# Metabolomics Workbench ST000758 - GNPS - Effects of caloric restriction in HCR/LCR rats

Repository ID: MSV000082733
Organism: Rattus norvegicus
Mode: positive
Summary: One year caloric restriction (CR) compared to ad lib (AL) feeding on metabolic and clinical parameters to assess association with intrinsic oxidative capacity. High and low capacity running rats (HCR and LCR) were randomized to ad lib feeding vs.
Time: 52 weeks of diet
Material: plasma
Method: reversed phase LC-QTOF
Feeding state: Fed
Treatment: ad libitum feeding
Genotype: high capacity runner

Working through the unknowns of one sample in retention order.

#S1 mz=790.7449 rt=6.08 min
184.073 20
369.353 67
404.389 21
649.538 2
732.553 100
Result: Ion formula probably C54H96NO2+.

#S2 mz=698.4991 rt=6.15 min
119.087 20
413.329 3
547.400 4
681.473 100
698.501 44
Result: Ion formula probably C42H68NO7+. Estimated probability 0.58.
Candidates for C42H64O7 [M+NH4]+, with the chance of each: 14% CCCCCCCCCCCCCCCCCC(=O)OCC(O)C1OC(c2ccc(C)c(C)c2)OC2COC(c3ccc(C)c(C)c3)OC21; 86% other
Peaks: 698.501 C42H68NO7+ (precursor); 681.473 C42H65O7+

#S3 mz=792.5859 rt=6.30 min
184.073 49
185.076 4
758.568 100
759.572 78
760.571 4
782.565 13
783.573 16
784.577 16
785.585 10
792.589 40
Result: Composition C46H83NO7P+; not identified further.

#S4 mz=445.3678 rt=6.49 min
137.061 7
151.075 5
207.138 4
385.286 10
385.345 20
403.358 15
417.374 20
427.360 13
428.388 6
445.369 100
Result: Ion formula probably C29H49O3+. Estimated probability 0.54.
Candidates for C29H48O3 [M+H]+, with the chance of each: 26% CC(=O)Oc1cc(C)c2c(c1)CCC(C)(CCCC(C)CCCC(C)CCCC(C)C)O2; 3% CC(=CCC1=C(C)C(=O)C2(C)OC2(C)C1=O)CCCC(C)CCCC(C)CCCC(C)C; 71% other
Peaks: 445.369 C29H49O3+ (precursor); 427.360 C29H47O2+; 417.374 C28H49O2+; 403.358 C27H47O2+; 207.138 C13H19O2+; 151.075 C9H11O2+; 137.061 C8H9O2+

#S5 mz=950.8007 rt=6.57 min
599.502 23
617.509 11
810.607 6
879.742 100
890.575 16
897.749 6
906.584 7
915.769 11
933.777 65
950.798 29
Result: Precursor loses NH3 to 933.777, H2O + NH3 to 915.769.

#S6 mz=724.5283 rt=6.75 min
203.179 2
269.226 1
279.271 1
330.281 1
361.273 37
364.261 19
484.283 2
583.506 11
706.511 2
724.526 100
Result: A weak lead: PE O-36:5, C41H74NO7P, [M+H]+. Estimated probability 0.59.
Peaks: 724.526 C41H75NO7P+ (precursor); 583.506 C39H67O3+; 484.283 C25H43NO6P+; 364.261 C18H39NO4P+; 361.273 C23H37O3+; 203.179 C15H23+

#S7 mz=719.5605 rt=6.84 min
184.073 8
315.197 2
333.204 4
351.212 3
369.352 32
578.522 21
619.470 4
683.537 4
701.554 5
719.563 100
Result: Likely formula C47H74O5 ([M+H]+, ion C47H75O5+). Estimated probability 0.83.
Peaks: 719.563 C47H75O5+ (precursor); 701.554 C47H73O4+; 369.352 C27H45+; 351.212 C27H27+; 315.197 C20H27O3+; 184.073 C9H12O4+•

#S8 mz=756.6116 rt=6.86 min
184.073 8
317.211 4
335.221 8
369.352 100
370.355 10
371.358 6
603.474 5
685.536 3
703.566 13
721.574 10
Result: Tentatively CCCCCC(O)C=CC1C(O)CC(O)C1CC(=O)CCCCC(=O)OC1CCC2(C)C(=CCC3C2CCC2(C)C(C(C)CCCC(C)C)CCC32)C1 (C47H78O6, [M+NH4]+). Class: Steroids and steroid derivatives. Estimated probability 0.55.
Candidates for C47H78O6 [M+NH4]+, with the chance of each: 55% CCCCCC(O)C=CC1C(O)CC(O)C1CC(=O)CCCCC(=O)OC1CCC2(C)C(=CCC3C2CCC2(C)C(C(C)CCCC(C)C)CCC32)C1; 25% CCCCCC(O)C=CC1OC(O)CC(O)C1CC=CCCCC(=O)OC1CCC2(C)C(=CCC3C2CCC2(C)C(C(C)CCCC(C)C)CCC32)C1; 20% other
Peaks: 721.574 C47H77O5+; 703.566 C47H75O4+; 369.352 C27H45+; 335.221 C20H31O4+; 317.211 C20H29O3+

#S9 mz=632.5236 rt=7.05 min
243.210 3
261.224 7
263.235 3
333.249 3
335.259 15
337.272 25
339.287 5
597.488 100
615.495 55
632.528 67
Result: Likely formula C39H66O5 ([M+NH4]+, ion C39H70NO5+). Class: Glycerolipids. A better scan would help confirm this. Estimated probability 0.86.
Peaks: 632.528 C39H70NO5+ (precursor); 597.488 C39H65O4+; 335.259 C21H35O3+

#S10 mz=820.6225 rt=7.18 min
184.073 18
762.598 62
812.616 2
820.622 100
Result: Ion formula probably C48H87NO7P+. A better scan would help confirm this.

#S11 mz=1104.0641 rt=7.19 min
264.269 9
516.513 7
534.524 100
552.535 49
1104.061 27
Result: Ion formula probably C70H139N2O6+. Much of the strong signal is not assigned to this ion.

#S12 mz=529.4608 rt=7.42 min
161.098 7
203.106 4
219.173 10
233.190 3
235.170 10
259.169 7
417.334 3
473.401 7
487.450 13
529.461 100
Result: Ion formula probably C35H61O3+. A better scan would help confirm this. Estimated probability 0.71.
Peaks: 529.461 C35H61O3+ (precursor); 487.450 C33H59O2+; 473.401 C31H53O3+; 259.169 C17H23O2+; 235.170 C15H23O2+; 233.190 C16H25O+

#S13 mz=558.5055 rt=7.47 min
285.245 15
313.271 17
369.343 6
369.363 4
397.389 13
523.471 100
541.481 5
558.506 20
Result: Ion formula probably C33H68NO5+.
Peaks: 558.506 C33H68NO5+ (precursor); 541.481 C33H65O5+; 523.471 C33H63O4+; 285.245 C20H31N+•

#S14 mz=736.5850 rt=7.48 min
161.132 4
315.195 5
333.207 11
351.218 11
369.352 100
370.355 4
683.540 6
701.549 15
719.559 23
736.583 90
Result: Precursor loses NH3 to 719.559, H2O + NH3 to 701.549.

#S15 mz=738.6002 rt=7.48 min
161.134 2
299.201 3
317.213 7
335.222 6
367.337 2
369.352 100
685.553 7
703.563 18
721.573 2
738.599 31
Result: Tentatively CCCCCC(O)C=CC1C(O)CC(=O)C1CC=CCCCC(=O)OC1CCC2(C)C(=CCC3C2CCC2(C)C(C(C)CCCC(C)C)CCC32)C1 or a related isomer (C47H76O5, [M+NH4]+). Class: Steroids and steroid derivatives. Estimated probability 0.51.
Candidates for C47H76O5 [M+NH4]+, with the chance of each: 30% CCCCCC(O)C=CC1C(O)CC(=O)C1CC=CCCCC(=O)OC1CCC2(C)C(=CCC3C2CCC2(C)C(C(C)CCCC(C)C)CCC32)C1; 70% other
Peaks: 738.599 C47H80NO5+ (precursor); 685.553 C47H73O3+; 369.352 C27H45+; 335.222 C20H31O4+; 317.213 C20H29O3+

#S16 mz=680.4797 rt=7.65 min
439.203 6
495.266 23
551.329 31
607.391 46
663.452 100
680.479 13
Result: Likely Tris(2,4-di-tert-butylphenyl)phosphate, CC(C)(C)c1ccc(OP(=O)(Oc2ccc(C(C)(C)C)cc2C(C)(C)C)Oc2ccc(C(C)(C)C)cc2C(C)(C)C)c(C(C)(C)C)c1 or a close isomer (C42H63O4P, [M+NH4]+). Class: Organic phosphoric acids and derivatives. Estimated probability 0.78.
Candidates for C42H63O4P [M+NH4]+, with the chance of each: 36% Tris(2,4-di-tert-butylphenyl)phosphate, CC(C)(C)c1ccc(OP(=O)(Oc2ccc(C(C)(C)C)cc2C(C)(C)C)Oc2ccc(C(C)(C)C)cc2C(C)(C)C)c(C(C)(C)C)c1; 4% tris(3,5-ditert-butylphenyl) phosphate, CC(C)(C)c1cc(OP(=O)(Oc2cc(C(C)(C)C)cc(C(C)(C)C)c2)Oc2cc(C(C)(C)C)cc(C(C)(C)C)c2)cc(C(C)(C)C)c1; 60% other
Peaks: 680.479 C42H67NO4P+ (precursor); 663.452 C42H64O4P+; 607.391 C38H56O4P+; 551.329 C34H48O4P+; 495.266 C30H40O4P+; 439.203 C26H32O4P+

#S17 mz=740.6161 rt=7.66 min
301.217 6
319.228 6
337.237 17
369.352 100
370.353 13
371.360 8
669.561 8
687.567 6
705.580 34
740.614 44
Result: Likely formula C47H78O5 ([M+NH4]+, ion C47H82NO5+). Estimated probability 0.78.
Candidates for C47H78O5 [M+NH4]+, with the chance of each: 30% CCCCCC(O)C=CC1C(O)CC(=O)C1CCCCCCC(=O)OC1CCC2(C)C(=CCC3C2CCC2(C)C(C(C)CCCC(C)C)CCC32)C1; 70% other
Peaks: 740.614 C47H82NO5+ (precursor); 705.580 C47H77O4+; 669.561 C47H73O2+; 369.352 C27H45+; 337.237 C20H33O4+; 319.228 C20H31O3+; 301.217 C20H29O2+

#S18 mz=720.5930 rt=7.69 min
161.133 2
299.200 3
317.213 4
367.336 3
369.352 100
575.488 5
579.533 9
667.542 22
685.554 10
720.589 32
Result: Tentatively CCCCCC(O)C=CC1C(=O)C=CC1CC=CCCCC(=O)OC1CCC2(C)C(=CCC3C2CCC2(C)C(C(C)CCCC(C)C)CCC32)C1 (C47H74O4, [M+NH4]+). Class: Steroids and steroid derivatives. Estimated probability 0.58.
Candidates for C47H74O4 [M+NH4]+, with the chance of each: 58% CCCCCC(O)C=CC1C(=O)C=CC1CC=CCCCC(=O)OC1CCC2(C)C(=CCC3C2CCC2(C)C(C(C)CCCC(C)C)CCC32)C1; 42% other
Peaks: 720.589 C47H78NO4+ (precursor); 685.554 C47H73O3+; 579.533 C37H71O4+; 369.352 C27H45+

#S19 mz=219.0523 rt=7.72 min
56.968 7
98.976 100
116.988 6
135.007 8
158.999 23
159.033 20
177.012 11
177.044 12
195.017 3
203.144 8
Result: Reads as metal adduct ion. Estimated probability 0.60.

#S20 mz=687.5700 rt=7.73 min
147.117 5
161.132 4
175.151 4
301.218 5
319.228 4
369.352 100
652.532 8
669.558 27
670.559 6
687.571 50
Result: Likely formula C47H74O3 ([M+H]+, ion C47H75O3+). A better scan would help confirm this. Estimated probability 0.85.
Peaks: 687.571 C47H75O3+ (precursor); 369.352 C27H45+; 319.228 C20H31O3+; 301.218 C20H29O2+; 147.117 C11H15+

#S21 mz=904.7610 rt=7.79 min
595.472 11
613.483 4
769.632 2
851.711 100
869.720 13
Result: Ion formula probably C55H102NO8+.
Peaks: 869.720 C55H97O7+; 851.711 C55H95O6+

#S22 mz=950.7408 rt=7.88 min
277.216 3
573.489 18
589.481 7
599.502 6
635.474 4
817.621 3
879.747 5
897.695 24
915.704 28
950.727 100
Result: Ion formula probably C57H101NNaO8+. This ion alone may not settle the call. Estimated probability 0.81.
Peaks: 573.489 C37H65O4+; 277.216 C18H29O2+

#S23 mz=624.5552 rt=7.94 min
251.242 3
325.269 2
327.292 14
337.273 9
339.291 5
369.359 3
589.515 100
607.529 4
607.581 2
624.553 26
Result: Composition C38H74NO5+; not identified further. A better scan would help confirm this.

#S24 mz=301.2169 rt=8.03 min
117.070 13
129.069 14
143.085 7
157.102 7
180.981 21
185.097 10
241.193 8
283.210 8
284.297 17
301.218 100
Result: Ion formula probably C20H29O2+.

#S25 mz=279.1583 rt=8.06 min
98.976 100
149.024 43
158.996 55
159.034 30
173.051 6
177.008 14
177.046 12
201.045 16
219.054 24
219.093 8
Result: Likely calcium adduct ion: CaC10H27N2O4+. Estimated probability 0.73.

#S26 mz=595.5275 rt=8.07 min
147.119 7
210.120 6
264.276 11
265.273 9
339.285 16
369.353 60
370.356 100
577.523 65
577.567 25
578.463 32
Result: Ion formula probably C37H71O5+. Much of the strong signal is not assigned to this ion.

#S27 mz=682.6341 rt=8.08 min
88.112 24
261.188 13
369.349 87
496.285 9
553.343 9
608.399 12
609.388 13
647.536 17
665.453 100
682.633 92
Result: Ion formula probably C42H84NO5+.

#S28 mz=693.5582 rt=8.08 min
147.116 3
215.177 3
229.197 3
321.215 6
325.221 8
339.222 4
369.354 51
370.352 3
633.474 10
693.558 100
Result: Probably CE 20:5, C47H74O2, as [M+Na]+. Estimated probability 0.81.
Peaks: 693.558 C47H74NaO2+ (precursor); 369.354 C27H45+

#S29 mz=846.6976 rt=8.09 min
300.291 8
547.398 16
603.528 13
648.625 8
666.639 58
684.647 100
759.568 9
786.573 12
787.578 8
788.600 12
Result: Composition C48H96NO10+; not identified further.

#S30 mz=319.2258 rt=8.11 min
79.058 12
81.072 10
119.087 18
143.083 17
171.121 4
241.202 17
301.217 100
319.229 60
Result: Precursor loses H2O to 301.217. Candidate ion formulas, none certain: C20H31O3+ (32% of fragment height). If C20H31O3+: peaks explained: 301.217 C20H29O2+, 119.087 C9H11+. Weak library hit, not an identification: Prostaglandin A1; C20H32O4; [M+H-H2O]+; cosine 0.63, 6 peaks.

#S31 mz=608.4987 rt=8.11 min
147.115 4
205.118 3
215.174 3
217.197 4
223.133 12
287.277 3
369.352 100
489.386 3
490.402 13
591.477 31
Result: Candidate ion formulas, none certain: C35H66N3O5+ (63% of fragment height).

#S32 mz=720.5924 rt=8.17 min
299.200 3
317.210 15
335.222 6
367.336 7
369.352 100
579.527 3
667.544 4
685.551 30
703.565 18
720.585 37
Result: Tentatively CCCCCC(O)C=CC1C(=O)C=CC1CC=CCCCC(=O)OC1CCC2(C)C(=CCC3C2CCC2(C)C(C(C)CCCC(C)C)CCC32)C1 (C47H74O4, [M+NH4]+). Class: Steroids and steroid derivatives. Estimated probability 0.61.
Candidates for C47H74O4 [M+NH4]+, with the chance of each: 61% CCCCCC(O)C=CC1C(=O)C=CC1CC=CCCCC(=O)OC1CCC2(C)C(=CCC3C2CCC2(C)C(C(C)CCCC(C)C)CCC32)C1; 39% other
Peaks: 703.565 C47H75O4+; 667.544 C47H71O2+; 369.352 C27H45+; 367.336 C27H43+; 335.222 C20H31O4+; 317.210 C20H29O3+

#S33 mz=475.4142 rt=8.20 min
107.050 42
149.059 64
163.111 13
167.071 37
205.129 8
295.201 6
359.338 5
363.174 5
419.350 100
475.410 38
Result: Ion formula probably C31H55O3+. The call may need more than this one scan. Estimated probability 0.65.
Candidates for C31H54O3 [M+H]+, with the chance of each: 37% octadecyl 3-(3-tert-butyl-4-hydroxyphenyl)propanoate, CCCCCCCCCCCCCCCCCCOC(=O)CCc1ccc(O)c(C(C)(C)C)c1; 63% other
Peaks: 475.410 C31H55O3+ (precursor); 167.071 C9H11O3+; 149.059 C9H9O2+; 107.050 C7H7O+

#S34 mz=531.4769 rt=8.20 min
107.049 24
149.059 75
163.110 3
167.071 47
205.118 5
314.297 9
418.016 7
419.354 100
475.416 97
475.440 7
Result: Likely Irganox 1076, CCCCCCCCCCCCCCCCCCOC(=O)CCc1cc(C(C)(C)C)c(O)c(C(C)(C)C)c1 or a close isomer (C35H62O3, [M+H]+). Estimated probability 0.77.
Candidates for C35H62O3 [M+H]+, with the chance of each: 77% Irganox 1076, CCCCCCCCCCCCCCCCCCOC(=O)CCc1cc(C(C)(C)C)c(O)c(C(C)(C)C)c1; 23% other
Peaks: 475.416 C31H55O3+; 419.354 C27H47O3+; 167.071 C9H11O3+; 107.049 C7H7O+
